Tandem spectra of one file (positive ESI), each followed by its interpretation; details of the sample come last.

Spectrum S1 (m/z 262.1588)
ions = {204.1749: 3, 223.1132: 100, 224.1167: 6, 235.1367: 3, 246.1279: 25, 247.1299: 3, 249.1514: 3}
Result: Ranked ion formulas (unconfirmed): C11H24N3O2S+ (73% of fragment height). It comes off at 2.9 min.

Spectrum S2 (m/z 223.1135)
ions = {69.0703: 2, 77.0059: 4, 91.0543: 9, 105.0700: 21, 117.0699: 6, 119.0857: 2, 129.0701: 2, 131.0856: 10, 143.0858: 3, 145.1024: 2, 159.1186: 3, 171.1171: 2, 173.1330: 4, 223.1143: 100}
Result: Best ion formula, uncertain: C11H20NaOS+. Another ion of the same compound would help confirm this. Estimated probability 0.90. It comes off at 3.0 min.
Fragment ions: 69.0703 C5H9+ | 77.0059 C2H5OS+ | 91.0543 C7H7+ | 105.0700 C8H9+ | 119.0857 C9H11+ | 223.1143 precursor

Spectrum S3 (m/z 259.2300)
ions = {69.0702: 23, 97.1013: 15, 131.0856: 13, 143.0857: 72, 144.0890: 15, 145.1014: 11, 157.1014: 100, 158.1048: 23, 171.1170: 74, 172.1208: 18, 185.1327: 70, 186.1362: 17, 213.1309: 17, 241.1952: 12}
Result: Unassigned. It comes off at 3.0 min.

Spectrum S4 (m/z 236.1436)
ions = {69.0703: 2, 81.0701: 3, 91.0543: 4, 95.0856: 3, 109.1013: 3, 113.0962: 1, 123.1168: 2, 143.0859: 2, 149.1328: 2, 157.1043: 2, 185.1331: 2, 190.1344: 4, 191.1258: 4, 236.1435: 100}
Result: Low-mass fragments fit 143.0859 C11H11+, 91.0543 C7H7+, 69.0703 C5H9+. Often a marker: 91.0543 (benzyl or tropylium); isomers are possible. It comes off at 3.0 min.

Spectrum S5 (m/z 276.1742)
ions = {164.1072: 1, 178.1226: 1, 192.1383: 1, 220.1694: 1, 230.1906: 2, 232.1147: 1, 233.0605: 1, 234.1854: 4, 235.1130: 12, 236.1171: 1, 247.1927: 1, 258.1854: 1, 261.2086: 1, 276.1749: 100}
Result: Composition C20H22N+; not identified further. A better scan would help confirm this. It comes off at 3.0 min.

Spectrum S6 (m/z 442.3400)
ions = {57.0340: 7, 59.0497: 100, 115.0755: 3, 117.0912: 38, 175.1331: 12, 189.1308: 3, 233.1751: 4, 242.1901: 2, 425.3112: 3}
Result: Likely PPG (7), CC(O)COC(C)COC(C)COC(C)COC(C)COC(C)COC(C)CO (C21H44O8, [M+NH4]+). Likely class: Organooxygen compounds. Estimated probability 0.85. It comes off at 3.0 min.
Structure candidates for C21H44O8 [M+NH4]+, most likely first: PPG (7), CC(O)COC(C)COC(C)COC(C)COC(C)COC(C)COC(C)CO (0.85) | CC(O)COCC(C)OCC(C)OCC(C)OCC(C)OCC(C)OCC(C)O (0.03) | none of these (0.12)
Fragment ions: 57.0340 C3H5O+ | 59.0497 C3H7O+ | 117.0912 C6H13O2+ | 175.1331 C9H19O3+

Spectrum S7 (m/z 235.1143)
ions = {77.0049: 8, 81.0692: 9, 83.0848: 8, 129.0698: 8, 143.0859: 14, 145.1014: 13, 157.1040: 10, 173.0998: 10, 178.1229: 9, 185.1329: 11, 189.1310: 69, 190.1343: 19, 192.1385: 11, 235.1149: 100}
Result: Low-mass fragments fit 145.1014 C11H13+, 143.0859 C11H11+, 129.0698 C10H9+, 83.0848 C6H11+. It comes off at 3.0 min.

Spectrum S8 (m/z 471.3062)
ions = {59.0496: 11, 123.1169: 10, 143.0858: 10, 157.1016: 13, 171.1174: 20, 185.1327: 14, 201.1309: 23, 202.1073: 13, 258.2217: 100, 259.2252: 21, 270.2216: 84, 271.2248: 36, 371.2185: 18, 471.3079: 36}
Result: Best ion formula, uncertain: C24H43N2O7+. A better scan would help confirm this. Estimated probability 0.76. It comes off at 3.0 min.
Fragment ions: 59.0496 C3H7O+ | 123.1169 C9H15+ | 143.0858 C11H11+ | 157.1016 C12H13+ | 171.1174 C13H15+ | 185.1327 C14H17+ | 202.1073 C9H16NO4+ | 258.2217 C18H28N+ | 371.2185 C18H31N2O6+ | 471.3079 precursor

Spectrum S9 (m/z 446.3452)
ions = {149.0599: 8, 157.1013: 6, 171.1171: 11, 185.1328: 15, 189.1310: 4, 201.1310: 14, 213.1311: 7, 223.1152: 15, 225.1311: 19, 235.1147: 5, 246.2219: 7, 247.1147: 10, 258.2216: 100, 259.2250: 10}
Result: Low-mass fragments fit 171.1171 C13H15+, 157.1013 C12H13+. Ranked ion formulas (unconfirmed): C28H48NOS+ (84% of fragment height). It comes off at 3.0 min.

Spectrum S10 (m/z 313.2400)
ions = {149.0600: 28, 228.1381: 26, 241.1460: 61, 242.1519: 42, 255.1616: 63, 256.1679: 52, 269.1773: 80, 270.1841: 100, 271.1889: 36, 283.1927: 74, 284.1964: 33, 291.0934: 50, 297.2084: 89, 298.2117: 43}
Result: Unassigned. It comes off at 3.0 min.

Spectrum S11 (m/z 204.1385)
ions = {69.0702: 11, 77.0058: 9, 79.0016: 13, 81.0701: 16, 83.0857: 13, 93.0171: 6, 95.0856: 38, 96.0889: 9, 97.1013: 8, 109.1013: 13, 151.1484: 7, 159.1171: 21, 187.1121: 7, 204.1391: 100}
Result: Likely formula C13H17NO ([M+H]+, ion C13H18NO+). Estimated probability 0.87. It comes off at 3.0 min.
Fragment ions: 69.0702 C5H9+ | 81.0701 C6H9+ | 83.0857 C6H11+ | 95.0856 C7H11+ | 97.1013 C7H13+ | 109.1013 C8H13+ loss of C5H5NO | 159.1171 C12H15+ loss of CH3NO | 187.1121 C13H15O+ loss of NH3 | 204.1391 precursor

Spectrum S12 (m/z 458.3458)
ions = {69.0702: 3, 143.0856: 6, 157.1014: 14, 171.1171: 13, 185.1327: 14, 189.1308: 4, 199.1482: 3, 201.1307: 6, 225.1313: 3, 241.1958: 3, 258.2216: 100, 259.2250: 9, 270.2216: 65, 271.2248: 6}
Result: Low-mass fragments fit 171.1171 C13H15+, 157.1014 C12H13+, 143.0856 C11H11+. Ranked ion formulas (unconfirmed): C29H48NOS+ (91% of fragment height). It comes off at 3.1 min.

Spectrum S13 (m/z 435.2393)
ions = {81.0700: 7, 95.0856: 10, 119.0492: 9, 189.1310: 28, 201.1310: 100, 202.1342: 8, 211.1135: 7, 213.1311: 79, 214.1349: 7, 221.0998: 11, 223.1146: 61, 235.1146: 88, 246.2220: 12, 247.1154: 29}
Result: Low-mass fragments fit 95.0856 C7H11+, 81.0700 C6H9+. It comes off at 3.1 min.

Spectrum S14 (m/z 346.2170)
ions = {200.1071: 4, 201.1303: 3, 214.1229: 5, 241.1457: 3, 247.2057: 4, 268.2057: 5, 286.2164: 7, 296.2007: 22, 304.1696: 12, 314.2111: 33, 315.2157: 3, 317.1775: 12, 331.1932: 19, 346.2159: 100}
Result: Best ion formula, uncertain: C24H28NO+. Estimated probability 0.56. It comes off at 3.1 min.
Fragment ions: 200.1071 C13H14NO+ | 214.1229 C14H16NO+ | 296.2007 C20H26NO+ loss of C4H2 | 304.1696 C21H22NO+ loss of C3H6 | 317.1775 C22H23NO+• | 331.1932 C23H25NO+• | 346.2159 precursor

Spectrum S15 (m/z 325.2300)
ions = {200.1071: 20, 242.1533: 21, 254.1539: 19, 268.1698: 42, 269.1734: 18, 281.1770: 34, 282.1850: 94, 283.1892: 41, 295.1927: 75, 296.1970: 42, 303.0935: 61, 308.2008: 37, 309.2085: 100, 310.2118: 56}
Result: Unassigned. It comes off at 3.1 min.

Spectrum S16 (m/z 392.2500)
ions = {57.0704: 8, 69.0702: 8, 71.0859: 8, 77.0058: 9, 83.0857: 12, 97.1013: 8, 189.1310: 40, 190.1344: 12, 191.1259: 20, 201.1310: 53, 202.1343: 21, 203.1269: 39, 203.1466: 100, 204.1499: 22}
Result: Low-mass fragments fit 97.1013 C7H13+, 83.0857 C6H11+, 71.0859 C5H11+, 69.0702 C5H9+, 57.0704 C4H9+. It comes off at 3.1 min.

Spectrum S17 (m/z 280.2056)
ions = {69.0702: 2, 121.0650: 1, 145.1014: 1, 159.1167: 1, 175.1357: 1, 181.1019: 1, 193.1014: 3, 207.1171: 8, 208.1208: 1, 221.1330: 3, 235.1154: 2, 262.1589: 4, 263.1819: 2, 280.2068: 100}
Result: Best ion formula, uncertain: C20H26N+. Estimated probability 0.78. It comes off at 3.1 min.
Fragment ions: 69.0702 C5H9+ | 145.1014 C11H13+ | 159.1167 C12H15+ | 175.1357 C12H17N+• | 181.1019 C14H13+ loss of C6H13N | 193.1014 C15H13+ loss of C5H13N | 207.1171 C16H15+ loss of C4H11N | 221.1330 C17H17+ loss of C3H9N | 280.2068 precursor

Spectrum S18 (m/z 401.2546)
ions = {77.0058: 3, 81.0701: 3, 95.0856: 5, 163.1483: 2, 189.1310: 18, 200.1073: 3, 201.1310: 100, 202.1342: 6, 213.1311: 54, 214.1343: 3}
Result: Best ion formula, uncertain: C21H37O7+. A better scan would help confirm this. Some main peaks are unassigned, so the spectrum may be mixed. It comes off at 3.1 min.

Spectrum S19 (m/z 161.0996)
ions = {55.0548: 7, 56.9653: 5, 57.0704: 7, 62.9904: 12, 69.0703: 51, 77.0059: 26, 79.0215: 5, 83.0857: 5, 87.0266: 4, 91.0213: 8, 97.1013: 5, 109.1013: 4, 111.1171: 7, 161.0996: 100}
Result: Likely formula C8H16OS ([M+H]+, ion C8H17OS+). Estimated probability 0.84. It comes off at 3.1 min.
Structure candidates for C8H16OS [M+H]+, most likely first: 1-sulfinyloctane, CCCCCCCC=S=O (0.22) | 3-butyl-1-oxido-2,3,4,5-tetrahydrothiophen-1-ium, CCCCC1CC[S+]([O-])C1 (0.04) | 2,4,6-trimethylthiane 1-oxide, CC1CC(C)S(=O)C(C)C1 (0.04) | none of these (0.70)
Fragment ions: 55.0548 C4H7+ | 57.0704 C4H9+ | 62.9904 CH3OS+ loss of C7H14 | 69.0703 C5H9+ loss of C3H8OS | 77.0059 C2H5OS+ loss of C6H12 | 79.0215 C2H7OS+ loss of C6H10 | 83.0857 C6H11+ loss of C2H6OS | 87.0266 C4H7S+ loss of C4H10O | 91.0213 C3H7OS+ loss of C5H10 | 97.1013 C7H13+ loss of CH4OS | 109.1013 C8H13+ loss of H4OS | 111.1171 C8H15+ loss of H2OS | 161.0996 precursor

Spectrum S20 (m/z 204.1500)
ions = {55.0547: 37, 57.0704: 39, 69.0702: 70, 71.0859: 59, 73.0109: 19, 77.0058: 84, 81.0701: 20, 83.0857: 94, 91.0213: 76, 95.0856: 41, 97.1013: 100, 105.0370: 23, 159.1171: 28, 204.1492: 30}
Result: Likely formula C11H22OS ([M+H]+, ion C11H23OS+). The selected precursor is its M+1 isotope peak. Estimated probability 0.70. It comes off at 3.1 min.

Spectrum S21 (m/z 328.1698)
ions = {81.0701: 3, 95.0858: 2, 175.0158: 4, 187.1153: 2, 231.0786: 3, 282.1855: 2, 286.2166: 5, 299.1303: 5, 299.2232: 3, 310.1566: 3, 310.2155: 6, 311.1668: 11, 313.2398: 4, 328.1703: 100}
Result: Low-mass fragments fit 95.0858 C7H11+, 81.0701 C6H9+. It comes off at 3.1 min.

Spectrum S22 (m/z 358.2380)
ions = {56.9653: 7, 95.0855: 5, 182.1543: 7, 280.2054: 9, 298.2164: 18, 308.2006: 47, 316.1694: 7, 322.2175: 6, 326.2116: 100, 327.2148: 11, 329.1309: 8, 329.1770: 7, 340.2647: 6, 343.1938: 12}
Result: Likely formula C22H31NO3 ([M+H]+, ion C22H32NO3+). Estimated probability 0.85. It comes off at 3.1 min.
Fragment ions: 95.0855 C7H11+ | 182.1543 C11H20NO+ | 280.2054 C20H26N+ loss of C2H6O3 | 298.2164 C20H28NO+ loss of C2H4O2 | 308.2006 C21H26NO+ loss of CH6O2 | 322.2175 C22H28NO+ loss of 2 H2O | 326.2116 C21H28NO2+ loss of CH4O

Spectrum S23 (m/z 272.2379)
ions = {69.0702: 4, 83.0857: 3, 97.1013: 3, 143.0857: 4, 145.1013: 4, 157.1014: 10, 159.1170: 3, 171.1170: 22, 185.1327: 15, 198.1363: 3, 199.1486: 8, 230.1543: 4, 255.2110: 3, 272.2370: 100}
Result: Best ion formula, uncertain: C19H30N+. Estimated probability 0.89. It comes off at 3.1 min.
Fragment ions: 69.0702 C5H9+ | 83.0857 C6H11+ | 97.1013 C7H13+ | 143.0857 C11H11+ | 145.1013 C11H13+ | 157.1014 C12H13+ | 159.1170 C12H15+ | 171.1170 C13H15+ | 185.1327 C14H17+ loss of C5H13N | 199.1486 C15H19+ loss of C4H11N | 255.2110 C19H27+ loss of NH3 | 272.2370 precursor

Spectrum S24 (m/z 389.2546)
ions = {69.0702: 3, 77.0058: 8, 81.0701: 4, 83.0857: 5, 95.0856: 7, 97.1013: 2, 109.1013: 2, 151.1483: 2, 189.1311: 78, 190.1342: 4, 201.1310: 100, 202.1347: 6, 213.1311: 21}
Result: Low-mass fragments fit 95.0856 C7H11+, 83.0857 C6H11+. Ranked ion formulas (unconfirmed): C21H41O2S2+ (98% of fragment height). It comes off at 3.1 min.

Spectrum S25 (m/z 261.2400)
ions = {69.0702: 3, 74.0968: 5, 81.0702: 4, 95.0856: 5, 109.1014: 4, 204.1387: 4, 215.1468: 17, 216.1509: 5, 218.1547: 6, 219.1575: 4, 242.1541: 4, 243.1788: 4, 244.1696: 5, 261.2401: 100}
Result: Unassigned. It comes off at 3.1 min.

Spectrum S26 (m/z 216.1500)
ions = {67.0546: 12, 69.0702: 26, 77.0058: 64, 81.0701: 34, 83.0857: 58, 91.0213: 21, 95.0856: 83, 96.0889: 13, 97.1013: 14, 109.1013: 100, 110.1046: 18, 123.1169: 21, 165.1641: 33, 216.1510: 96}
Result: Likely formula C12H22OS ([M+H]+, ion C12H23OS+). The selected precursor is its M+1 isotope peak. Estimated probability 0.86. It comes off at 3.1 min.

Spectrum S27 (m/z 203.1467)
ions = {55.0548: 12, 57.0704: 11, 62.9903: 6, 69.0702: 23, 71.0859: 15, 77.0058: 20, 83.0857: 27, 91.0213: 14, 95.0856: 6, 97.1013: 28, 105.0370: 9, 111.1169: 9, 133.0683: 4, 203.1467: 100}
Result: Likely formula C11H22OS ([M+H]+, ion C11H23OS+). Estimated probability 0.76. It comes off at 3.2 min.
Fragment ions: 55.0548 C4H7+ | 57.0704 C4H9+ | 62.9903 CH3OS+ | 69.0702 C5H9+ | 71.0859 C5H11+ | 77.0058 C2H5OS+ | 83.0857 C6H11+ | 91.0213 C3H7OS+ | 95.0856 C7H11+ | 97.1013 C7H13+ | 105.0370 C4H9OS+ loss of C7H14 | 111.1169 C8H15+ loss of C3H8OS | 133.0683 C6H13OS+ loss of C5H10 | 203.1467 precursor

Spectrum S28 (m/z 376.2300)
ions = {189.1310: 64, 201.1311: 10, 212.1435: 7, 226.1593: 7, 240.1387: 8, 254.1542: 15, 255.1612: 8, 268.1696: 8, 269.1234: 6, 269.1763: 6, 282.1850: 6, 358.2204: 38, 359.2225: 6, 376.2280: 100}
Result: Precursor loses H2O to 358.2204. Ranked ion formulas (unconfirmed): C22H34NO2S+ (89% of fragment height). Top candidate: [M+H]+ of C22H33NO2S. Assuming C22H34NO2S+: main product ions: 358.2204 C22H32NOS+, 282.1850 C19H24NO+, 268.1696 C18H22NO+, 254.1542 C17H20NO+, 240.1387 C16H18NO+, 226.1593 C16H20N+, 212.1435 C15H18N+, 201.1311 C11H21OS+, 189.1310 C10H21OS+. It comes off at 3.2 min.

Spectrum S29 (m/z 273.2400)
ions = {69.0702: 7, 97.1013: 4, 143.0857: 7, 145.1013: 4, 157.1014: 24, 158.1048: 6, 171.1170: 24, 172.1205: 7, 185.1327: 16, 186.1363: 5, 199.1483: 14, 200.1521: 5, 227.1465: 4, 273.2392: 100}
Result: Best ion formula, uncertain: C19H30N+. The selected precursor is its M+1 isotope peak. Estimated probability 0.76. It comes off at 3.2 min.

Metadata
Source given for the study: environmental samples
Acquired on: Q Exactive
Preparation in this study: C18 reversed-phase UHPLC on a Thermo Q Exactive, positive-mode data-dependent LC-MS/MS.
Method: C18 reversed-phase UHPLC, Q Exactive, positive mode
Title: EMP 500 Metabolomics
Accession: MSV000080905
